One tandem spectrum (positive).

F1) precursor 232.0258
216.0581:92;
204.0328:111 = C7H10NO4S+;
199.9975:92;
197.0192:104;
188.0376:201 = C7H10NO3S+;
187.9208:108;
187.0298:154;
186.0237:457;
184.0054:228 = C7H6NO3S+;
183.9662:99;
175.1136:95;
171.0254:152;
170.0490:125;
170.0247:999 = C7H8NO2S+;
169.0119:150 = C7H5O5+;
168.0117:314 = C7H6NO2S+;
165.0513:145;
164.0365:101;
158.0058:129;
155.9909:94;
152.0464:129;
151.0676:106;
149.0587:102;
139.9794:95;
115.0904:182;
114.0918:249;
96.0766:92;
85.9671:104
Which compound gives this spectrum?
C8H10NO5S+; most likely C8H9NO5S as [M+H]+. No structure assigned. A better scan would help confirm this. (p = 0.71). Retention time: 62 s.

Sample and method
Source: Homo sapiens
MS platform: maXis
Sample: method: organic extract, maXis; material: gastrointestinal mucosal biopsy or stool
Dataset: Human dataset
